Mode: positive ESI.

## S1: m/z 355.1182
# tall (>30%)
305.079 [C19H13O4+ loss of CH6O2] 337.110 [C20H17O5+ loss of H2O]
# medium (10-30%)
74.978 97.026 137.063 147.044 [C9H7O2+] 178.078 201.058 206.074 207.063 222.080 233.094 262.060 267.108 277.083 278.095 294.094 311.065 321.116 325.108 [C19H17O5+ loss of CH2O] 349.052 355.121 [precursor]
# short (<10%)
133.058 183.099 202.079 273.057 286.048 286.998
Interpretation: C20H19O6+; most likely C20H18O6 as [M+H]+. No structure assigned. (p = 0.72). Elutes at 174 s.

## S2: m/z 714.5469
# tall (>30%)
250.255 [C17H32N+] 262.255 [C18H32N+] 280.266 [C18H34NO+] 534.488 [C34H64NO3+] 696.542 [C40H74NO8+ loss of H2O]
# medium (10-30%)
119.086 [C9H11+] 219.216 263.254 516.475 535.490 [C38H63O+] 588.510 696.452 697.528 [C40H73O9+ loss of NH3]
# short (<10%)
93.070 [C7H9+] 95.086 [C7H11+] 126.025 161.129 172.997 245.227 [C18H29+] 264.266 281.264 369.072 388.732 412.794 427.064 429.305 446.288 518.491 [C34H64NO2+]
Interpretation: Probably HexCer 34:2;O3, C40H75NO9, as [M+H]+. (p = 0.75). Elutes at 707 s.

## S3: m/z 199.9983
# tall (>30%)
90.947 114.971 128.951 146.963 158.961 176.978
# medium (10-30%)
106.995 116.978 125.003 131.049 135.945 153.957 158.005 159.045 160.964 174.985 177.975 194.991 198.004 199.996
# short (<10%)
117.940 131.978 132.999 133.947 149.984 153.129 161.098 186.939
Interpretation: Neutral losses: C2H6O to 153.957. No confident formula. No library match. Elutes at 899 s.

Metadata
Source: Citrus sinensis
Mass spectrometer: maXis 4G
Study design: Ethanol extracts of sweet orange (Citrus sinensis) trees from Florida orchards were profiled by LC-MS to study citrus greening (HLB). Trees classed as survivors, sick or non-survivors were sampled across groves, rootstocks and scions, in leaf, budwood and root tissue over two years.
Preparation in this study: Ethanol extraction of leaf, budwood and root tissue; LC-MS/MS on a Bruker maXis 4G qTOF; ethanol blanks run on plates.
Run details: health: Sick; disease rating: 4; strain: Parson Brown scion; setting: orchard grove; extract: ethanol; material: Budwood; genotype: rootstock Sour Orange
Dataset: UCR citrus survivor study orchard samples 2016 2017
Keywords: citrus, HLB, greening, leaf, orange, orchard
